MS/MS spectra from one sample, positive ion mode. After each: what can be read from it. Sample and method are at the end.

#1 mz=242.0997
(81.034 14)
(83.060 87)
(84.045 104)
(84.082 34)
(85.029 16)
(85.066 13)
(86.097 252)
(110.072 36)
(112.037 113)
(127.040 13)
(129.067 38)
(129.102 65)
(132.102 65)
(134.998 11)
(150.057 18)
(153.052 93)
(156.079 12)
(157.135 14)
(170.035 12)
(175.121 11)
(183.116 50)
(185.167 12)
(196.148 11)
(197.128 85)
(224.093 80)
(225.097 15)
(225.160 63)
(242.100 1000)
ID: [M+Na]+ of C9H17NO5; best candidate, uncertain: pantothenic acid, CC(C)(CO)C(O)C(=O)NCCC(=O)O. tR 35 s.
Ranked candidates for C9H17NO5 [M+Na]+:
- pantothenic acid, CC(C)(CO)C(O)C(=O)NCCC(=O)O (0.57)
- none of these (0.43)
Peak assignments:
- 242.100 C9H17NNaO5+ (precursor)
- 153.052 C6H10NaO3+
- 132.102 C6H14NO2+
- 112.037 C3H7NNaO2+
- 86.097 C5H12N+
- 85.066 C5H9O+
- 85.029 C4H5O2+
- 84.082 C5H10N+
- 84.045 C4H6NO+
- 81.034 C5H5O+

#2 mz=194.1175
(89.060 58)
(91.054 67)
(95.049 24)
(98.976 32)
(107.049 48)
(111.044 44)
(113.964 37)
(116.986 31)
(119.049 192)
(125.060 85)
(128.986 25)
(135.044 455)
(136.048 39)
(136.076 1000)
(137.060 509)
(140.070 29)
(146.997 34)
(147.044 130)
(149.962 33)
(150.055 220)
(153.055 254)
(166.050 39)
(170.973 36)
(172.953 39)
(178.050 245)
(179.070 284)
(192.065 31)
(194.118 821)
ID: C11H16NO2+; most likely C11H15NO2 as [M+H]+. No structure assigned. tR 36 s.
Ranked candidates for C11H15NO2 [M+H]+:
- 4-(2,4-dimethyl-1,3-oxazolidin-2-yl)phenol, CC1COC(C)(c2ccc(O)cc2)N1 (0.11)
- none of these (0.89)
Peak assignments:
- 194.118 C11H16NO2+ (precursor)
- 150.055 C8H8NO2+
- 137.060 C8H9O2+
- 136.076 C8H10NO+
- 135.044 C8H7O2+
- 125.060 C7H9O2+
- 119.049 C8H7O+
- 111.044 C6H7O2+
- 107.049 C7H7O+
- 91.054 C7H7+

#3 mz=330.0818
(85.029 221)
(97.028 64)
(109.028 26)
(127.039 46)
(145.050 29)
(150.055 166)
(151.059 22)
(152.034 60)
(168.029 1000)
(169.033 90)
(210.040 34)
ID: C13H16NO9+; most likely C13H15NO9 as [M+H]+. No structure assigned. tR 36 s.
Peak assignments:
- 168.029 C7H6NO4+
- 152.034 C7H6NO3+
- 150.055 C8H8NO2+
- 127.039 C6H7O3+
- 97.028 C5H5O2+
- 85.029 C4H5O2+

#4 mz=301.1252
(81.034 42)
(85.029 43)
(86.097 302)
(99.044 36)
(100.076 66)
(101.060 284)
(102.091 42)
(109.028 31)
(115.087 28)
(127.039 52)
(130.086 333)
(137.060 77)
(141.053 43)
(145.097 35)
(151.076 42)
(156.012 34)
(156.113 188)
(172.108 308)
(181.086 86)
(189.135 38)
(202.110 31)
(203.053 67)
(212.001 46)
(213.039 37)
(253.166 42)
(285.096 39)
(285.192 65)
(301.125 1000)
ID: Small ions: 115.087 C5H11N2O+, 86.097 C5H12N+, 85.029 C4H5O2+. Often a marker: 86.097 (leucine or isoleucine immonium); isomers are possible. tR 36 s.

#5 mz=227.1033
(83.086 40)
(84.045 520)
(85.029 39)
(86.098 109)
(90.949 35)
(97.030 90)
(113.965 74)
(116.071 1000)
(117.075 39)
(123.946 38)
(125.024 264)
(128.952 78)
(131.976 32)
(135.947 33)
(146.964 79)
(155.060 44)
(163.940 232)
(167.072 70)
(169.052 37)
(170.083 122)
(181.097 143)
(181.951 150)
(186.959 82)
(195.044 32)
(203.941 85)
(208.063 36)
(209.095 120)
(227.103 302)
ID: Tentatively PyroGlu-Pro, O=C1CCC(C(=O)N2CCCC2C(=O)O)N1 or a related isomer (C10H14N2O4, [M+H]+). tR 36 s.
Ranked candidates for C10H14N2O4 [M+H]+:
- PyroGlu-Pro, O=C1CCC(C(=O)N2CCCC2C(=O)O)N1 (0.19)
- CC1=NC(C(=O)N2CCCC2C(=O)O)CO1 (0.05)
- none of these (0.76)
Peak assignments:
- 227.103 C10H15N2O4+ (precursor)
- 181.097 C9H13N2O2+
- 155.060 C10H7N2+
- 125.024 C6H5O3+
- 116.071 C5H10NO2+
- 97.030 C5H5O2+
- 86.098 C5H12N+
- 84.045 C4H6NO+
- 83.086 C6H11+

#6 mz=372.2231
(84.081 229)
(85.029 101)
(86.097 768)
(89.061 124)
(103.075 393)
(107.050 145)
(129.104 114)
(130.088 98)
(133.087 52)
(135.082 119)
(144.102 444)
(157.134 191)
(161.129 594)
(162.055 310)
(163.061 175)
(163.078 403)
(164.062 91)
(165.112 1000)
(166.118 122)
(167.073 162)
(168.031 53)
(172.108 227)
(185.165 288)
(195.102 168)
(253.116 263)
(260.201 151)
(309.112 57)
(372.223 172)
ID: Small ions: 107.050 C7H7O+, 89.061 C4H9O2+, 86.097 C5H12N+, 85.029 C4H5O2+, 84.081 C5H10N+. Often a marker: 86.097 (leucine or isoleucine immonium), 84.081 (lysine or pipecolate immonium); isomers are possible. tR 37 s.

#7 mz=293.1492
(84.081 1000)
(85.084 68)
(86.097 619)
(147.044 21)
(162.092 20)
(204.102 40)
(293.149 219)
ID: C15H21N2O4+; most likely C15H20N2O4 as [M+H]+. No structure assigned. Likely class: Carboxylic acids and derivatives. tR 37 s.
Peak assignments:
- 293.149 C15H21N2O4+ (precursor)
- 86.097 C5H12N+
- 84.081 C5H10N+

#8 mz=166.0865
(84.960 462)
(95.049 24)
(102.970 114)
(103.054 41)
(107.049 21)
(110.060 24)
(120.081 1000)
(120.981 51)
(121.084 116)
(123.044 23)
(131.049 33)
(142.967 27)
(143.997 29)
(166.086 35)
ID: Likely Phenylalanine, NC(Cc1ccccc1)C(=O)O (C9H11NO2, [M+H]+). tR 38 s.
Ranked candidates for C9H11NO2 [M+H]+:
- Phenylalanine, NC(Cc1ccccc1)C(=O)O (0.83)
- none of these (0.17)
Peak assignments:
- 166.086 C9H12NO2+ (precursor)
- 120.081 C8H10N+ phenylalanine immonium
- 103.054 C8H7+

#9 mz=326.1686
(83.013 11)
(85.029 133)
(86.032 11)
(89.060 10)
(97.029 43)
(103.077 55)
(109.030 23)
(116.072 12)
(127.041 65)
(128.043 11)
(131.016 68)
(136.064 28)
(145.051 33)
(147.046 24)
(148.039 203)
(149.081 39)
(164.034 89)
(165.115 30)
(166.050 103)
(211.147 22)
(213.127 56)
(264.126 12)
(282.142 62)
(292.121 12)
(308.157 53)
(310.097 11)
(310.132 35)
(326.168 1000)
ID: C13H25N3NaO5+; most likely C13H25N3O5 as [M+Na]+. No structure assigned. This ion alone may not settle the call. tR 38 s.
Peak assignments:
- 326.168 C13H25N3NaO5+ (precursor)
- 308.157 C13H23N3NaO4+
- 282.142 C11H21N3NaO4+
- 166.050 C8H8NO3+
- 165.115 C10H15NO+•
- 164.034 C8H6NO3+
- 149.081 C6H13O4+
- 148.039 C8H6NO2+
- 145.051 C9H7NO+•
- 136.064 C7H8N2O+•
- 127.041 C9H5N+•
- 116.072 C5H10NO2+
- 103.077 C5H11O2+
- 97.029 C5H5O2+
- 89.060 C4H9O2+
- 85.029 C4H5O2+
- 83.013 C4H3O2+

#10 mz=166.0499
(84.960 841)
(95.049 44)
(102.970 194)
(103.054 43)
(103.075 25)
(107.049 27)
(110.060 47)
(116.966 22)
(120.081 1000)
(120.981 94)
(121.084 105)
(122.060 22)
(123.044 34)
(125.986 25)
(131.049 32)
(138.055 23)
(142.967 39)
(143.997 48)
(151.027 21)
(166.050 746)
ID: Tentative composition C8H8NO3+. This scan alone may not settle the call. Some main peaks are unassigned, so the spectrum may be mixed. tR 39 s.

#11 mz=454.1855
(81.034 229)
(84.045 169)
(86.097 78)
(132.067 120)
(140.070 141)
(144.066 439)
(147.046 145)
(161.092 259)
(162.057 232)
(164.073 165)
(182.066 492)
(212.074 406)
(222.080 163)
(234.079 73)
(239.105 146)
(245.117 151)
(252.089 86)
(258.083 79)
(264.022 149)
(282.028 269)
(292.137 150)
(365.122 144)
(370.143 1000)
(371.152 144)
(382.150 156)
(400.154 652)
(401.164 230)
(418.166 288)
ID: Mass differences fit 2 H2O to 418.166, 3 H2O to 400.154. Small ions: 144.066 C6H10NO3+, 86.097 C5H12N+, 84.045 C4H6NO+, 81.034 C5H5O+. Often a marker: 84.045 (glutamate or glutamine fragment); isomers are possible. tR 39 s.

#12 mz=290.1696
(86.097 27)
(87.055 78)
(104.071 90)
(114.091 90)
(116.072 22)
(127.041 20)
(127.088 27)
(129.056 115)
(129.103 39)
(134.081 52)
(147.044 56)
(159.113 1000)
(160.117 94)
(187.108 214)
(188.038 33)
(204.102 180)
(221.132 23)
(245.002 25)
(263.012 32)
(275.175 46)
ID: Small ions: 134.081 C5H12NO3+, 104.071 C4H10NO2+, 87.055 C3H7N2O+. tR 40 s.

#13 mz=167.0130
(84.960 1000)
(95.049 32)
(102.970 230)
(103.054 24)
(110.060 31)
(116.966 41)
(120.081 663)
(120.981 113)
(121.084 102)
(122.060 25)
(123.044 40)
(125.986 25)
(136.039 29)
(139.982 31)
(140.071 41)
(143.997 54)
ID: Reads as calcium adduct ion (CaC5H7N2O2+). tR 40 s.

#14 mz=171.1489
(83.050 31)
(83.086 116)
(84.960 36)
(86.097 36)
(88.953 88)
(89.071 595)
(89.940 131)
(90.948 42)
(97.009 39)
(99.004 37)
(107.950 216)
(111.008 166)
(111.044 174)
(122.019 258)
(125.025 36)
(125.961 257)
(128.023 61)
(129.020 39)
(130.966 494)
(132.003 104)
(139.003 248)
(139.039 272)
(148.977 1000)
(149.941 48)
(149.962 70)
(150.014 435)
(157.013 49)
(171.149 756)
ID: Tentative composition C9H19N2O+. This spectrum alone may not be enough to confirm it. Some main peaks are unassigned, so the spectrum may be mixed. tR 40 s.

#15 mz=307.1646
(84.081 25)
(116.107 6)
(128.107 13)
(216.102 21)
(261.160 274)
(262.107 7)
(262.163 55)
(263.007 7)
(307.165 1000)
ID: Tentative composition C16H23N2O4+. This scan alone may not settle the call. tR 41 s.
Peak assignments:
- 307.165 C16H23N2O4+ (precursor)
- 261.160 C15H21N2O2+
- 216.102 C13H14NO2+
- 128.107 C7H14NO+
- 84.081 C5H10N+

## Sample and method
Organism: Zea mays with Bacillus subtilis
Instrument: Q-Exactive
Preparation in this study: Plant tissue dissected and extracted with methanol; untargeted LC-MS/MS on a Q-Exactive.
Treatment: Bacillus subtilis inoculation
Material: corn plant tissue
Extract: methanol
Dataset: Corn-Bacillus Interaction V
Tags: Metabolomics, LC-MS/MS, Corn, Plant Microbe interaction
